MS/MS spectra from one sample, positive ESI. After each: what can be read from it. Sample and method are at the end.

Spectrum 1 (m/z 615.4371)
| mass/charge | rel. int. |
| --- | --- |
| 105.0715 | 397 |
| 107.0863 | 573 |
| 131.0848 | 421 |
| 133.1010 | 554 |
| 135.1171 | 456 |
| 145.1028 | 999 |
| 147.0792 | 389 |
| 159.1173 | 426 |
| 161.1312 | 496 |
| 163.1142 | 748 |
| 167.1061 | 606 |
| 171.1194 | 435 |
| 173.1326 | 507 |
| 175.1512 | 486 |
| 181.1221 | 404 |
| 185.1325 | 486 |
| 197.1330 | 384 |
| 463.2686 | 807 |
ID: Fragments with one fitting formula: 173.1326 C13H17+, 159.1173 C12H15+, 135.1171 C10H15+, 133.1010 C10H13+, 107.0863 C8H11+. No confident formula. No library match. Elutes at 420 s.

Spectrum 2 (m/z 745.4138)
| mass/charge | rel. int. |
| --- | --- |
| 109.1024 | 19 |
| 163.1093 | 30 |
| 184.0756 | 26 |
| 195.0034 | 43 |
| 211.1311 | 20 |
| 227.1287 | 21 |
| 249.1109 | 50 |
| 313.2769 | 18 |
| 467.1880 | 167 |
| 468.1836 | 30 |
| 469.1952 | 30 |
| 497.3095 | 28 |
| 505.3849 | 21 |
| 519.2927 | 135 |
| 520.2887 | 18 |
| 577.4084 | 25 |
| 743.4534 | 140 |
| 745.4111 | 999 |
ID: No confident formula. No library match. Elutes at 406 s.

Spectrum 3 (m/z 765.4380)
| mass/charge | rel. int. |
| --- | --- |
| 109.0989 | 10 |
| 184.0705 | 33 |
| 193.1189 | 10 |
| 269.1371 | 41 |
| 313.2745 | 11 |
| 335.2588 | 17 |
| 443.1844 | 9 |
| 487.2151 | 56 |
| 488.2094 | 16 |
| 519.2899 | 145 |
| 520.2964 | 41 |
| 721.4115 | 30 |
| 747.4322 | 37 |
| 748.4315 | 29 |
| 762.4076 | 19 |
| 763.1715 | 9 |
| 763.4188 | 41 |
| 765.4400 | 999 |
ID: Neutral losses: H2O to 747.4322. No confident formula. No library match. Elutes at 368 s.

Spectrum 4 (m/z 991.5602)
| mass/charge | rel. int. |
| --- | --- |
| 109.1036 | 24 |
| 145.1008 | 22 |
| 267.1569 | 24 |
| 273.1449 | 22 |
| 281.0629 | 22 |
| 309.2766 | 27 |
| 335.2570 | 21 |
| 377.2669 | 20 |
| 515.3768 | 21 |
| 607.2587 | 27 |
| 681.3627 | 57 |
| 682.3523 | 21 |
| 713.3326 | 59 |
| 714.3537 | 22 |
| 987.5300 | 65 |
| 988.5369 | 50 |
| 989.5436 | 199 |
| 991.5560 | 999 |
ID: Fragments with one fitting formula: 145.1008 C11H13+. No confident formula. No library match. Elutes at 420 s.

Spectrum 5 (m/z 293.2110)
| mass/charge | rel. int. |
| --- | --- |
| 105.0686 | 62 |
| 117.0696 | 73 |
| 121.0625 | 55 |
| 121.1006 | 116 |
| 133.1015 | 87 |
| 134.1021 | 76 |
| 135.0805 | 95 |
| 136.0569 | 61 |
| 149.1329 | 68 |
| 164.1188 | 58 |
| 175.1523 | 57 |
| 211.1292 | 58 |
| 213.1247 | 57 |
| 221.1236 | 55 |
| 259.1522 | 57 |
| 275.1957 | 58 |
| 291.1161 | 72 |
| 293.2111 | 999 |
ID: The ion is C18H29O3+. Elutes at 348 s.

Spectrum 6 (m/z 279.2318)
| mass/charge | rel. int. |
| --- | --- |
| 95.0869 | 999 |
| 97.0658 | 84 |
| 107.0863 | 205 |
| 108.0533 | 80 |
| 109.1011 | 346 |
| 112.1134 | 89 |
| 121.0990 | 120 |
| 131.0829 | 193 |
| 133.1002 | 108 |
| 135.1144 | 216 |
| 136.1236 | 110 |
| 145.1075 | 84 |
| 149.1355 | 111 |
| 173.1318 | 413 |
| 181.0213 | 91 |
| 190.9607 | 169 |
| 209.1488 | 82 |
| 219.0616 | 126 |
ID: Ion formula probably C18H31O2+. Elutes at 363 s.

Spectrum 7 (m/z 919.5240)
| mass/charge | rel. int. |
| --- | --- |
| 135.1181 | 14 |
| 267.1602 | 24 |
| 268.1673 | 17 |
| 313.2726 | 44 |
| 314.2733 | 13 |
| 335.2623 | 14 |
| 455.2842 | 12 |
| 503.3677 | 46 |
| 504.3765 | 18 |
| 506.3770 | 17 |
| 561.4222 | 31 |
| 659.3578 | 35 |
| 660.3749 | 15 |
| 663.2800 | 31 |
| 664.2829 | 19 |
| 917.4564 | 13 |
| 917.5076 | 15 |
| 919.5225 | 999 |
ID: No confident formula. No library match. Elutes at 397 s.

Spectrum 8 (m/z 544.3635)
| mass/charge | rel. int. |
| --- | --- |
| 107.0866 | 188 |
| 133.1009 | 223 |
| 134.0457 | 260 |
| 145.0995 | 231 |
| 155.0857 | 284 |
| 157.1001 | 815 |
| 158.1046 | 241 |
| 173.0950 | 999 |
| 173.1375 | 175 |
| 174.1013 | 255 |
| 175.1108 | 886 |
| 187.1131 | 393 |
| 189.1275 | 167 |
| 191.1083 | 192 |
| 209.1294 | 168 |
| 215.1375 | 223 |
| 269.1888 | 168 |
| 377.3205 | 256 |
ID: Ion formula probably C32H50NO6+. This scan alone may not settle the call. Elutes at 404 s.

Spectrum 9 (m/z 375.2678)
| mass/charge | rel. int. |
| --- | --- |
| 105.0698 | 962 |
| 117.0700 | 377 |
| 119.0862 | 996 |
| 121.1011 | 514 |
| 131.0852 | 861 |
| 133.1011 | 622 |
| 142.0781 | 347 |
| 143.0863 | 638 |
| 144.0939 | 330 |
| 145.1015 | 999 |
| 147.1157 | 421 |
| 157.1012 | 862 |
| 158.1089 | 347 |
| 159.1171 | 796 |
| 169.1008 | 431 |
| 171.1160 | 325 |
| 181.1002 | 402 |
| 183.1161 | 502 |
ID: Ion formula probably C27H35O+. This scan alone may not settle the call. Elutes at 421 s.
Ranked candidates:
- 0.08 3-hydroxy-10'-apo-alpha-carotenal, CC(C=CC=O)=CC=CC=C(C)C=CC=C(C)C=CC1C(C)=CC(O)CC1(C)C as [M+H-H2O]+
- 0.05 CC(C=CC=O)=CC=CC=C(C)C=CC=C(C)C=CC1C(C)=CC=CC1(C)C as [M+H]+ (in silico)
- 0.87 other
Annotated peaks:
- 105.0698 = C8H9+
- 117.0700 = C9H9+
- 119.0862 = C9H11+
- 121.1011 = C9H13+
- 131.0852 = C10H11+
- 133.1011 = C10H13+
- 142.0781 = C11H10+•
- 143.0863 = C11H11+
- 144.0939 = C11H12+•
- 145.1015 = C11H13+
- 157.1012 = C12H13+
- 158.1089 = C12H14+•
- 159.1171 = C12H15+
- 169.1008 = C13H13+
- 171.1160 = C13H15+
- 183.1161 = C14H15+

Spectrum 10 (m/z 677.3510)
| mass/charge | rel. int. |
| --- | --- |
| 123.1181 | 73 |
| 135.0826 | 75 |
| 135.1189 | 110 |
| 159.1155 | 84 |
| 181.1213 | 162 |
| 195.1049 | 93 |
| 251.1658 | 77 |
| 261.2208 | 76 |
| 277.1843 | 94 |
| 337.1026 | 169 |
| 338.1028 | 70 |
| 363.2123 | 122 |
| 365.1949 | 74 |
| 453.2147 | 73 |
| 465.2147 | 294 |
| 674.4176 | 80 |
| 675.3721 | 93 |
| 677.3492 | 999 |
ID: No confident formula. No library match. Elutes at 334 s.

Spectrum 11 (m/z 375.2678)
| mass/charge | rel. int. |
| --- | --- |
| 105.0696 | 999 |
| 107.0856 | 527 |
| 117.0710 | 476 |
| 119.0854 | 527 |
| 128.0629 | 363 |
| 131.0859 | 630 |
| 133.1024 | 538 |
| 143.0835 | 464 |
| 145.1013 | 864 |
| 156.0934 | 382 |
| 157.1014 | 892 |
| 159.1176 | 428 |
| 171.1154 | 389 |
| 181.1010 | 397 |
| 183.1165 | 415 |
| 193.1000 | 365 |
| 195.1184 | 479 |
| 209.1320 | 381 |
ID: Ion formula probably C27H35O+. This scan alone may not settle the call. Elutes at 417 s.
Ranked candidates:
- 0.08 3-hydroxy-10'-apo-alpha-carotenal, CC(C=CC=O)=CC=CC=C(C)C=CC=C(C)C=CC1C(C)=CC(O)CC1(C)C as [M+H-H2O]+
- 0.05 CC(C=CC=O)=CC=CC=C(C)C=CC=C(C)C=CC1C(C)=CC=CC1(C)C as [M+H]+ (in silico)
- 0.87 other
Annotated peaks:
- 105.0696 = C8H9+
- 107.0856 = C8H11+
- 117.0710 = C9H9+
- 119.0854 = C9H11+
- 128.0629 = C10H8+•
- 131.0859 = C10H11+
- 145.1013 = C11H13+
- 156.0934 = C12H12+•
- 157.1014 = C12H13+
- 159.1176 = C12H15+
- 181.1010 = C14H13+
- 183.1165 = C14H15+
- 209.1320 = C16H17+

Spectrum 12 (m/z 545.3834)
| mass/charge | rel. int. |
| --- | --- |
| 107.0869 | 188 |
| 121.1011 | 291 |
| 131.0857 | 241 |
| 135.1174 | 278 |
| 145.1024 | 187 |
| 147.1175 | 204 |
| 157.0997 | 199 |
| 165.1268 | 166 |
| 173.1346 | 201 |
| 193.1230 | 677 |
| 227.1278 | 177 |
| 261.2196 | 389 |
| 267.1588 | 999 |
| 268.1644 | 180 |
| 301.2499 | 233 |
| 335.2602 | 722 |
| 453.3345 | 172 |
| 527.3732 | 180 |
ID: Ion formula probably C33H53O6+. Elutes at 368 s.
Annotated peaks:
- 121.1011 = C9H13+
- 131.0857 = C10H11+
- 135.1174 = C10H15+
- 147.1175 = C11H15+
- 165.1268 = C11H17O+
- 193.1230 = C12H17O2+
- 227.1278 = C12H19O4+
- 267.1588 = C15H23O4+
- 335.2602 = C21H35O3+
- 453.3345 = C30H45O3+ loss of C3H8O3
- 527.3732 = C33H51O5+ loss of H2O

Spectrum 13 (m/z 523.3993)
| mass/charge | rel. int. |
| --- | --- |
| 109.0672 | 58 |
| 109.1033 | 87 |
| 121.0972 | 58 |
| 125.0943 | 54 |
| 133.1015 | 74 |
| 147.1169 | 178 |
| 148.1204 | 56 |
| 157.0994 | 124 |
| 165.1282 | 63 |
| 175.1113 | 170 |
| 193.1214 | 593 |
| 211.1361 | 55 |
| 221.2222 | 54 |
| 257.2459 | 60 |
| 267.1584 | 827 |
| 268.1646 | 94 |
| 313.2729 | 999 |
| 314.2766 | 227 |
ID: Ion formula probably C31H55O6+. This ion alone may not settle the call. Elutes at 373 s.
Annotated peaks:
- 133.1015 = C10H13+
- 147.1169 = C11H15+
- 165.1282 = C11H17O+
- 175.1113 = C12H15O+
- 267.1584 = C15H23O4+
- 313.2729 = C19H37O3+

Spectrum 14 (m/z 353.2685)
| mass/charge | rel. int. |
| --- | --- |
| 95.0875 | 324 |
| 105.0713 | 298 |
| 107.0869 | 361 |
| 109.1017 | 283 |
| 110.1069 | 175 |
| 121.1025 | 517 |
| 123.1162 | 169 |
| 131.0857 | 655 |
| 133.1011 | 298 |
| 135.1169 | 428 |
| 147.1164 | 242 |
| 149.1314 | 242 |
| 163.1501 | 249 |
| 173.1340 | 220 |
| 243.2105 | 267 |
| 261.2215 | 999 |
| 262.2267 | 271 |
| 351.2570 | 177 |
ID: The ion is C21H37O4+. This scan alone may not settle the call. Elutes at 347 s.

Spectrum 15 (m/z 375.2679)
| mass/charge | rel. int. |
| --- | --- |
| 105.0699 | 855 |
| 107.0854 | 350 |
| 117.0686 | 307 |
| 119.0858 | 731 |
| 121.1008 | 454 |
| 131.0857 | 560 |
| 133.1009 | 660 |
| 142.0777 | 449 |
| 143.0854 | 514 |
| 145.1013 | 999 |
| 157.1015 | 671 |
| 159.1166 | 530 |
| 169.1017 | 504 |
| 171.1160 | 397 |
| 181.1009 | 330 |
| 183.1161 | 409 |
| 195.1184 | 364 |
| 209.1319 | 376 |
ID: Ion formula probably C27H35O+. This scan alone may not settle the call. Elutes at 416 s.
Ranked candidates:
- 0.08 3-hydroxy-10'-apo-alpha-carotenal, CC(C=CC=O)=CC=CC=C(C)C=CC=C(C)C=CC1C(C)=CC(O)CC1(C)C as [M+H-H2O]+
- 0.05 CC(C=CC=O)=CC=CC=C(C)C=CC=C(C)C=CC1C(C)=CC=CC1(C)C as [M+H]+ (in silico)
- 0.87 other
Annotated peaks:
- 105.0699 = C8H9+
- 107.0854 = C8H11+
- 119.0858 = C9H11+
- 121.1008 = C9H13+
- 131.0857 = C10H11+
- 133.1009 = C10H13+
- 142.0777 = C11H10+•
- 143.0854 = C11H11+
- 145.1013 = C11H13+
- 157.1015 = C12H13+
- 159.1166 = C12H15+
- 169.1017 = C13H13+
- 171.1160 = C13H15+
- 181.1009 = C14H13+
- 183.1161 = C14H15+
- 209.1319 = C16H17+

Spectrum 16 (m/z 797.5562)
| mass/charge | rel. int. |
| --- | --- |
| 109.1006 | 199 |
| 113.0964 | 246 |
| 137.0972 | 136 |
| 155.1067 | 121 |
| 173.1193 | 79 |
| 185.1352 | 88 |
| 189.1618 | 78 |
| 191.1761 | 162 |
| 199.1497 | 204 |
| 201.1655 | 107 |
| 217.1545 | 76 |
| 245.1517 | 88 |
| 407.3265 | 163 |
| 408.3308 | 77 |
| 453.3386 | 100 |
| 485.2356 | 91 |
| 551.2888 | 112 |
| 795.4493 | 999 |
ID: Fragments with one fitting formula: 113.0964 C7H13O+, 109.1006 C8H13+. No confident formula. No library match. Elutes at 341 s.

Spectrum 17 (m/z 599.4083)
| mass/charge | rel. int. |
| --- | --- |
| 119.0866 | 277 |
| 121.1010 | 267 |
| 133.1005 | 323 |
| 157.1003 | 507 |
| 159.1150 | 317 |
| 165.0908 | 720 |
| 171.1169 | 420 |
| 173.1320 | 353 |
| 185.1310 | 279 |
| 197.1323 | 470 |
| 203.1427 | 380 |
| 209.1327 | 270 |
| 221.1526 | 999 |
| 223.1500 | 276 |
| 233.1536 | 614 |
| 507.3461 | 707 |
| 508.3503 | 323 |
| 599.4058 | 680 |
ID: Fragments with one fitting formula: 173.1320 C13H17+, 171.1169 C13H15+, 133.1005 C10H13+, 121.1010 C9H13+. No confident formula. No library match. Elutes at 352 s.

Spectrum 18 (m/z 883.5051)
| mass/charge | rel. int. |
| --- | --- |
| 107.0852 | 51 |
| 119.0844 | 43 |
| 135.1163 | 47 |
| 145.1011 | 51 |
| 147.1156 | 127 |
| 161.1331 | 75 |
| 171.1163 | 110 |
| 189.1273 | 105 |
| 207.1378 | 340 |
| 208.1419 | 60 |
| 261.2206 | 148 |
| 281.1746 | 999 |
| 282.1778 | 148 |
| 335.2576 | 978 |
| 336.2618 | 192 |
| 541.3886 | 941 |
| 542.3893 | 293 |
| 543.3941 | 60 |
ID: Likely formula C46H74O16 ([M+H]+, ion C46H75O16+). Elutes at 402 s.
Annotated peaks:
- 107.0852 = C8H11+
- 135.1163 = C10H15+
- 145.1011 = C11H13+
- 161.1331 = C12H17+
- 171.1163 = C13H15+
- 189.1273 = C13H17O+
- 207.1378 = C13H19O2+
- 261.2206 = C18H29O+
- 281.1746 = C16H25O4+
- 335.2576 = C21H35O3+
- 541.3886 = C34H53O5+

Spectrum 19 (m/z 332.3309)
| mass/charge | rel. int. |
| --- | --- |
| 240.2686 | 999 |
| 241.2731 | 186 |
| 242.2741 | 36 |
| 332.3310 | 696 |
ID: Benzyl-dimethyl-tetradecylammonium, CCCCCCCCCCCCCC[N+](C)(C)Cc1ccccc1 or a close isomer (C23H42N, [M]+). Likely class: Benzene and substituted derivatives. This scan alone may not settle the call. Elutes at 392 s.
Ranked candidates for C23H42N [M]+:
- 0.42 Benzyl-dimethyl-tetradecylammonium, CCCCCCCCCCCCCC[N+](C)(C)Cc1ccccc1
- 0.03 benzyl-dodecyl-diethylazanium, CCCCCCCCCCCC[N+](CC)(CC)Cc1ccccc1
- 0.55 other
Annotated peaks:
- 240.2686 = C16H34N+ loss of C7H8
- 332.3310 = C23H42N+ precursor

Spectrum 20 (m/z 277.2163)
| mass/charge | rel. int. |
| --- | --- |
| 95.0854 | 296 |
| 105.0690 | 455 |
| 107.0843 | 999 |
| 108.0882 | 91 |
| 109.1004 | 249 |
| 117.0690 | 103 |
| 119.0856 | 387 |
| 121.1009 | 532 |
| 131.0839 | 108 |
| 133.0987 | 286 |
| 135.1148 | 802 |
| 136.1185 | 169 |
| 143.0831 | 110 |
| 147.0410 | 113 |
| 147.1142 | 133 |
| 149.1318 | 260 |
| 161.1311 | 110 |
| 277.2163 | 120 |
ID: Ion formula probably C18H29O2+. This scan alone may not settle the call. Elutes at 346 s.

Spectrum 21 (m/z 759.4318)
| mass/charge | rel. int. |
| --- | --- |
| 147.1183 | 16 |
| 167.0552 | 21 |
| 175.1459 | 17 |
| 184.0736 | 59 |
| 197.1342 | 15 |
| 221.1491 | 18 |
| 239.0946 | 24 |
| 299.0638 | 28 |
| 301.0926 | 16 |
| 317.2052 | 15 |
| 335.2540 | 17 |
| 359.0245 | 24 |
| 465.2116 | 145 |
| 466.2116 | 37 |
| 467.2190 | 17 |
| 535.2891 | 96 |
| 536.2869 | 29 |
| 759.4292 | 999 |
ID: No confident formula. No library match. Elutes at 375 s.

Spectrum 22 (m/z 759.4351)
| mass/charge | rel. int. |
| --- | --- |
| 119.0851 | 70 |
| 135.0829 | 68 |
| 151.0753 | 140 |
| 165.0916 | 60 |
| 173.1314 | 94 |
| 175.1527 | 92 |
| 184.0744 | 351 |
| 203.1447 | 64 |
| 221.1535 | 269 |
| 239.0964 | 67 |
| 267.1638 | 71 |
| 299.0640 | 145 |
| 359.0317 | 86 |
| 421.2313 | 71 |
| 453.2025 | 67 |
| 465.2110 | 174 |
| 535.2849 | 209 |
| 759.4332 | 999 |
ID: Fragments with one fitting formula: 119.0851 C9H11+. No confident formula. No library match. Elutes at 378 s.

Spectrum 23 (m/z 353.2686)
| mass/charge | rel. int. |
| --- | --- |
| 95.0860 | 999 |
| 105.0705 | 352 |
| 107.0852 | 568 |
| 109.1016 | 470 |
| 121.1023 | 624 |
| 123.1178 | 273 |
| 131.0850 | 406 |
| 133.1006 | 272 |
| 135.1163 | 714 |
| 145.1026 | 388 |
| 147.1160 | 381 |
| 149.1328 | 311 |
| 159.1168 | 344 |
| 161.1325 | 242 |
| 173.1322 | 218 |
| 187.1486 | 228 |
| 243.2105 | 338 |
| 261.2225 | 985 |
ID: Likely the lipid MG 18:3 (C21H36O4, [M+H]+). Elutes at 395 s.
Annotated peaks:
- 95.0860 = C7H11+
- 105.0705 = C8H9+
- 107.0852 = C8H11+
- 109.1016 = C8H13+
- 121.1023 = C9H13+
- 123.1178 = C9H15+
- 131.0850 = C10H11+
- 133.1006 = C10H13+
- 135.1163 = C10H15+
- 147.1160 = C11H15+
- 149.1328 = C11H17+
- 159.1168 = C12H15+
- 161.1325 = C12H17+
- 173.1322 = C13H17+
- 187.1486 = C14H19+
- 243.2105 = C18H27+
- 261.2225 = C18H29O+ loss of C3H8O3

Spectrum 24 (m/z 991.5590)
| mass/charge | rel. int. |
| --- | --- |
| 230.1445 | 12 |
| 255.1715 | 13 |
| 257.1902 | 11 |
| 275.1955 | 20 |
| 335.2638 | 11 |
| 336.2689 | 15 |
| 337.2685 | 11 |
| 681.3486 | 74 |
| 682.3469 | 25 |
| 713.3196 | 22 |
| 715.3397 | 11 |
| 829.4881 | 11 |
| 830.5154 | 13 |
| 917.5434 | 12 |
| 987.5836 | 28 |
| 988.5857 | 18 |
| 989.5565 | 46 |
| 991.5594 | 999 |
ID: No confident formula. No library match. Elutes at 416 s.

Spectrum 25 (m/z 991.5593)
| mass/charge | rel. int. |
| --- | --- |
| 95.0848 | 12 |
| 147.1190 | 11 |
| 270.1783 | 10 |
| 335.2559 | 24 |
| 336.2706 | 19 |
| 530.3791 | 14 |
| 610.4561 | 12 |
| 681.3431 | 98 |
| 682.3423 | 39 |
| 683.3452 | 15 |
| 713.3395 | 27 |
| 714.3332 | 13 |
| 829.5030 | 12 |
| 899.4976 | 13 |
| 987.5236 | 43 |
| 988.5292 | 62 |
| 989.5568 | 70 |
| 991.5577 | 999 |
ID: Fragments with one fitting formula: 95.0848 C7H11+. No confident formula. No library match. Elutes at 418 s.

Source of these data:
Source: Acer (maple)
Acquired on: maXis
Method: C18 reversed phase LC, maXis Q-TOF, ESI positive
Material: maple leaves
Extract: dichloromethane-methanol (2:1)
Title: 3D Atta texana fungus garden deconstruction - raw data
Keywords: Atta texana, Fungus-growing Atta texana
